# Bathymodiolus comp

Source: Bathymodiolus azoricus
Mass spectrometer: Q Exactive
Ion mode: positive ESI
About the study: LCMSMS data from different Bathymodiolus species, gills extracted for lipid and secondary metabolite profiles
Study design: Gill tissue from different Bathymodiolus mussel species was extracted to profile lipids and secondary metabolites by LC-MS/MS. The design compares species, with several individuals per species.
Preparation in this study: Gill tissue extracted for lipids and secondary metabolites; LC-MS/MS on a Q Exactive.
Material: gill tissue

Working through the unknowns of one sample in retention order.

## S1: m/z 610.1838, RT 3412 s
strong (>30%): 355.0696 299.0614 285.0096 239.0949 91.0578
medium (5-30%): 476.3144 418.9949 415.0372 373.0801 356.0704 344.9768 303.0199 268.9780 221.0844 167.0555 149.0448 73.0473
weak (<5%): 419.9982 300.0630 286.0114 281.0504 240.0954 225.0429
Likely siloxane background ion. Confidence 0.95.

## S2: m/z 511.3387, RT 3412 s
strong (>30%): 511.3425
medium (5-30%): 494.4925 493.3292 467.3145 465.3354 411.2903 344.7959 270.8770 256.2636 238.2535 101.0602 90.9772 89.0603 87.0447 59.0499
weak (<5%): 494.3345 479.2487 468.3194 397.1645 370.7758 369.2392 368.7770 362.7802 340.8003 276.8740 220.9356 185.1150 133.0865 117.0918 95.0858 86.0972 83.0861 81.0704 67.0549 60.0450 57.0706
Losses from the precursor: H2O to 493.3292, CH2O2 to 465.3354. Fragments with one fitting formula: 133.0865 C6H13O3+, 117.0918 C6H13O2+, 101.0602 C5H9O2+, 95.0858 C7H11+, 89.0603 C4H9O2+, 87.0447 C4H7O2+, 86.0972 C5H12N+, 83.0861 C6H11+, 81.0704 C6H9+, 67.0549 C5H7+, 60.0450 C2H6NO+, 57.0706 C4H9+. Possible markers: 89.0603 (polyethylene glycol unit).

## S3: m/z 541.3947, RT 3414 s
strong (>30%): 59.0499 [C3H7O+]
medium (5-30%): 476.3141 342.7982 274.9537 117.0913 [C6H13O2+] 101.0601 [C5H9O2+] 90.9770 89.0602 [C4H9O2+ (piece *COC(C)CO)] 86.0968 57.0343 [C3H5O+]
weak (<5%): 133.0863 [C6H13O3+] 115.0756
Likely PPG (9), CC(O)COC(C)COC(C)COC(C)COC(C)COC(C)COC(C)COC(C)COC(C)CO (C27H56O10, [M+H]+). Confidence 0.71.
Possible structures for C27H56O10 [M+H]+ (probability): PPG (9), CC(O)COC(C)COC(C)COC(C)COC(C)COC(C)COC(C)COC(C)COC(C)CO (0.71); not listed (0.29)

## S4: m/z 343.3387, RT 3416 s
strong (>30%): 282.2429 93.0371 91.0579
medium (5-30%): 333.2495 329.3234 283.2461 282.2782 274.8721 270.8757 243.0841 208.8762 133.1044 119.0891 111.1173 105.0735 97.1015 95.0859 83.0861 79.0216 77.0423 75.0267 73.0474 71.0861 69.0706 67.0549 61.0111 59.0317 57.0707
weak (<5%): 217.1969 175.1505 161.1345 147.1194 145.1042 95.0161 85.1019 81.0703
Fragments with one fitting formula: 111.1173 C8H15+, 97.1015 C7H13+, 95.0859 C7H11+, 83.0861 C6H11+, 71.0861 C5H11+, 69.0706 C5H9+, 67.0549 C5H7+.

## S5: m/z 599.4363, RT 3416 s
strong (>30%): 59.0499 [C3H7O+]
medium (5-30%): 312.1670 248.2372 117.0913 [C6H13O2+] 101.0602 [C5H9O2+] 90.9771 89.0603 [C4H9O2+] 81.0705 [C6H9+] 57.0342 [C3H5O+]
weak (<5%): 550.3934 487.6799 364.7770 317.1469 314.1637 262.2532 95.0860 [C7H11+] 87.0446 82.9456 80.9485 69.0705 67.0547 [C5H7+] 56.0503
[M+H]+ of C30H62O11; a weak lead is CC(O)COC(C)COC(C)COC(C)COC(C)COCC(C)OCC(C)OCC(C)OCC(C)OCC(C)O or something close to it. Confidence 0.52.
Possible structures for C30H62O11 [M+H]+ (probability): PPG (10), CC(O)COC(C)COC(C)COC(C)COC(C)COC(C)COC(C)COC(C)COC(C)COC(C)CO (0.30); CC(O)COC(C)COC(C)COC(C)COC(C)COCC(C)OCC(C)OCC(C)OCC(C)OCC(C)O (0.13); not listed (0.57)

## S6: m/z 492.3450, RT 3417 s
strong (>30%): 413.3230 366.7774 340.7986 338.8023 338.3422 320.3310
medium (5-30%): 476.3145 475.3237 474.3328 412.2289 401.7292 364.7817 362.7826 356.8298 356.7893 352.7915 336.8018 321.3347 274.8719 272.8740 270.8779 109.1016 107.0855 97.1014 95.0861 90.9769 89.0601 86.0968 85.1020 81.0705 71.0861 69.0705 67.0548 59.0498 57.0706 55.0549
Likely the lipid LPE O-20:2 (C25H50NO6P, [M+H]+).

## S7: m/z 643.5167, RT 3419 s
strong (>30%): 500.4828 [C34H62NO+] 262.2529 [C18H32N+]
medium (5-30%): 550.3950 518.4938 [C34H64NO2+] 501.4865 312.1652 280.2636 [C18H34NO+] 256.2638 [C16H34NO+] 109.1016 [C8H13+] 95.0859 [C7H11+] 83.0860 [C6H11+] 81.0704 [C6H9+] 69.0705 [C5H9+] 67.0549 [C5H7+] 59.0498 [C3H7O+]
weak (<5%): 248.2383 [C17H30N+] 133.1016 [C10H13+] 126.0318 121.1013 [C9H13+] 91.0548 [C7H7+] 90.9772 56.0502 [C3H6N+]
[M+H]+ of C36H71N2O5P; a weak lead is CCCCCCCCCC=CCCC=CC(O)C(COP(=O)(O)CCN)NC(=O)CCCCCCCCCCCCCCC or something close to it. Confidence 0.52.
Possible structures for C36H71N2O5P [M+H]+ (probability): CCCCCCCCCC=CCCC=CC(O)C(COP(=O)(O)CCN)NC(=O)CCCCCCCCCCCCCCC (0.28); not listed (0.72)

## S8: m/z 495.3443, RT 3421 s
strong (>30%): 495.3448 [C30H48NaO4+ (precursor)]
medium (5-30%): 477.3347 [C30H46NaO3+ (H2O lost)] 459.3233 451.3179 [C28H44NaO3+ (C2H4O lost)] 342.7982 340.7976 338.8018 184.0734 [C9H12O4+•] 95.0860 [C7H11+] 85.1015 [C6H13+] 71.0861 [C5H11+] 57.0706 [C4H9+]
weak (<5%): 478.3388 476.3165 452.3218 449.3401 [C29H46NaO2+ (CH2O2 lost)] 433.3082 [C28H42NaO2+ (C2H6O2 lost)] 413.3247 406.3193 366.7791 364.7805 336.8020 282.2781 274.8715 272.8749 256.2633 205.0837 [C10H14NaO3+] 133.0862 109.1015 [C8H13+] 101.0601 [C5H9O2+] 90.9771 89.0603 86.0966 81.0704 [C6H9+] 69.0705 [C5H9+] 55.0550 [C4H7+]
C30H48NaO4+; most likely C30H48O4 as [M+Na]+. No structure assigned. This scan alone may not settle the call. Confidence 0.72.

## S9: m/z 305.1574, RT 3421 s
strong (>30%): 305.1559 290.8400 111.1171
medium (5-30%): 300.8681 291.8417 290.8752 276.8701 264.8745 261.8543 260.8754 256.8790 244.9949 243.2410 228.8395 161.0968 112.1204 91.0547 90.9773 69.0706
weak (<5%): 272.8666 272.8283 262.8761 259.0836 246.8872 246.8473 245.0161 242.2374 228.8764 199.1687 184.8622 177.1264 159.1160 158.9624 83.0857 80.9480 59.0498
Fragments with one fitting formula: 111.1171 C8H15+, 91.0547 C7H7+, 69.0706 C5H9+, 59.0498 C3H7O+.

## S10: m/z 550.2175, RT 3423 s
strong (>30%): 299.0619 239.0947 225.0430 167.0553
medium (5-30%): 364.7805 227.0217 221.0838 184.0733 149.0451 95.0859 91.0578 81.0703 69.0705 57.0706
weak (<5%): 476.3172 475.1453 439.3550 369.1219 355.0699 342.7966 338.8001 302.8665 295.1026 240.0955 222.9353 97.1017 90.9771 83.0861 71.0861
Likely siloxane background ion. Confidence 0.95.

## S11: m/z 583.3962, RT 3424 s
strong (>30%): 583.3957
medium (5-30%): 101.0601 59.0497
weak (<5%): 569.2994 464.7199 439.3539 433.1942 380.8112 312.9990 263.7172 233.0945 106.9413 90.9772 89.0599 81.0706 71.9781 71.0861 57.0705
Fragments with one fitting formula: 101.0601 C5H9O2+, 89.0599 C4H9O2+, 71.0861 C5H11+, 59.0497 C3H7O+, 57.0705 C4H9+. Possible markers: 89.0599 (polyethylene glycol unit).

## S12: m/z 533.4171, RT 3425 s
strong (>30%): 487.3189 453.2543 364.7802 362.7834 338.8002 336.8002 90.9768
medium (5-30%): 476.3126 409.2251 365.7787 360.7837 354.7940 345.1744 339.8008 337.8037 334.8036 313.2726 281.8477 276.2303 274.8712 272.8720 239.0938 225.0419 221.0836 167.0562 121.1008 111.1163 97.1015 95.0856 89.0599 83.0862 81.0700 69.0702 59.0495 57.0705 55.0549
Ion formula C31H58NaO5+; adduct and structure open.

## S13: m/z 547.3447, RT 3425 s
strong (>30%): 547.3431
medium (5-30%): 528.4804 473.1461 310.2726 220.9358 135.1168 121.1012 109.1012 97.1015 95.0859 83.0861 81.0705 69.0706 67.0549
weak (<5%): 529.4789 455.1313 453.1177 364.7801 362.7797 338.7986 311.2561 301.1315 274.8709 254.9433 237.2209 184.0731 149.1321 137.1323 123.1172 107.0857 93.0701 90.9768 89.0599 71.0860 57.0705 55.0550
Fragments with one fitting formula: 137.1323 C10H17+, 135.1168 C10H15+, 123.1172 C9H15+, 121.1012 C9H13+, 109.1012 C8H13+, 107.0857 C8H11+, 97.1015 C7H13+, 95.0859 C7H11+, 93.0701 C7H9+, 89.0599 C4H9O2+, 83.0861 C6H11+, 81.0705 C6H9+, 71.0860 C5H11+, 69.0706 C5H9+, 67.0549 C5H7+, 57.0705 C4H9+. Possible markers: 89.0599 (polyethylene glycol unit).

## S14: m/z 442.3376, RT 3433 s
strong (>30%): 117.0913 [C6H13O2+] 59.0499 [C3H7O+]
medium (5-30%): 235.1693 [C15H23O2+] 175.1332 [C9H19O3+] 139.0157 90.9771 81.0705 [C6H9+] 57.0343 [C3H5O+]
weak (<5%): 109.1016 [C8H13+] 57.0706 [C4H9+]
Likely PPG (7), CC(O)COC(C)COC(C)COC(C)COC(C)COC(C)COC(C)CO or a close isomer (C21H44O8, [M+NH4]+). Likely class: Organooxygen compounds. Confidence 0.90.
Possible structures for C21H44O8 [M+NH4]+ (probability): PPG (7), CC(O)COC(C)COC(C)COC(C)COC(C)COC(C)COC(C)CO (0.33); CC(O)COCC(C)OCC(C)OCC(C)OCC(C)OCC(C)OCC(C)O (0.06); not listed (0.61)

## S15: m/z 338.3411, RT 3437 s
strong (>30%): 338.3416 [C22H44NO+ (precursor)] 306.2421 300.8679 270.8761 256.8797 142.9385 135.1167 [C10H15+] 121.1017 [C9H13+] 109.1018 [C8H13+] 97.1015 [C7H13+] 95.0859 [C7H11+] 83.0861 [C6H11+] 81.0704 [C6H9+] 71.0861 [C5H11+] 69.0705 [C5H9+] 60.0815 [C3H10N+] 59.0498 [C3H7O+] 57.0707 [C4H9+]
medium (5-30%): 328.8312 321.3152 [C22H41O+ (NH3 lost)] 298.8593 292.1044 282.8589 278.2079 277.1938 252.8656 217.0829 153.1275 [C10H17O+] 149.1323 [C11H17+] 123.1170 [C9H15+] 111.1171 [C8H15+] 107.0859 [C8H11+] 101.0601 97.0651 [C6H9O+] 93.0702 [C7H9+] 55.0550 [C4H7+]
Ion formula C22H44NO+; adduct and structure open. Confidence 0.99.

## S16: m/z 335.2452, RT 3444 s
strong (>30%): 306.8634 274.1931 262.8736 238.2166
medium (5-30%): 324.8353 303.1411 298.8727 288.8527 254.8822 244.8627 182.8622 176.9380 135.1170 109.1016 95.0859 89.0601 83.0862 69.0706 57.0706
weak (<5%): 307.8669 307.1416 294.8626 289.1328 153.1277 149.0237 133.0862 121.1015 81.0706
Fragments with one fitting formula: 135.1170 C10H15+, 109.1016 C8H13+, 95.0859 C7H11+, 89.0601 C4H9O2+, 83.0862 C6H11+, 69.0706 C5H9+, 57.0706 C4H9+.
